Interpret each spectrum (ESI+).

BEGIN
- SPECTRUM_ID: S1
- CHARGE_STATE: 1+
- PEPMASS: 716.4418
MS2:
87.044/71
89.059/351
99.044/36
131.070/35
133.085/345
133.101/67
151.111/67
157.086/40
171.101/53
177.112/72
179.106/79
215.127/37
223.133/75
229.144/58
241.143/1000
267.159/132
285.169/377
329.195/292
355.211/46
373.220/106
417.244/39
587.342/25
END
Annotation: Tentative composition C33H66NO15+. This ion alone may not settle the call. Estimated probability 0.52. Elutes at 416 s.
Assigned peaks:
- 373.220 C19H33O7+
- 329.195 C17H29O6+
- 285.169 C15H25O5+
- 267.159 C15H23O4+
- 241.143 C13H21O4+
- 179.106 C11H15O2+
- 171.101 C9H15O3+
- 151.111 C10H15O+
- 89.059 C4H9O2+
- 87.044 C4H7O2+

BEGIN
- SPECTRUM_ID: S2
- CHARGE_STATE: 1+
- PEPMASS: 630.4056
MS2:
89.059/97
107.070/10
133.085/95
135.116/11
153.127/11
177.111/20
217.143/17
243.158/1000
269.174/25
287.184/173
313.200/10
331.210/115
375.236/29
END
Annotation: C29H60NO13+; most likely C29H56O13 as [M+NH4]+. No structure assigned. Estimated probability 0.88. Elutes at 421 s.
Structure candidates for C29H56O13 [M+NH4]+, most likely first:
- O=C(O)CCCCCCCCCC(=O)OCCOCCOCCOCCOCCOCCOCCOCCOCCO (in silico), p=9%
- O=C(CCCCCCCCCC(=O)OCCOCCOCCOCCOCCO)OCCOCCOCCOCCO (in silico), p=3%
- something else, p=88%
Assigned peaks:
- 331.210 C17H31O6+
- 287.184 C15H27O5+
- 243.158 C13H23O4+
- 89.059 C4H9O2+

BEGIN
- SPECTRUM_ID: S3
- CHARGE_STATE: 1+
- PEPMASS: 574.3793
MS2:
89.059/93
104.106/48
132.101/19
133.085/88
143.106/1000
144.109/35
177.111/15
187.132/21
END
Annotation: [M+NH4]+ of C26H52O12, probably CCCCCC(=O)OCCOCCOCCOCCOCCOCCOCCOCCOCCOCCO. Likely class: Fatty Acyls. Estimated probability 0.73. Elutes at 422 s.
Structure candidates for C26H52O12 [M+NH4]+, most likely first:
- CCCCCC(=O)OCCOCCOCCOCCOCCOCCOCCOCCOCCOCCO, p=73%
- something else, p=27%
Assigned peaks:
- 143.106 C8H15O2+ from *CCOC(=O)CCCCC
- 89.059 C4H9O2+ from *CCOCCO

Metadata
Source given for the study: environmental samples
MS platform: LTQ Orbitrap Elite
Sample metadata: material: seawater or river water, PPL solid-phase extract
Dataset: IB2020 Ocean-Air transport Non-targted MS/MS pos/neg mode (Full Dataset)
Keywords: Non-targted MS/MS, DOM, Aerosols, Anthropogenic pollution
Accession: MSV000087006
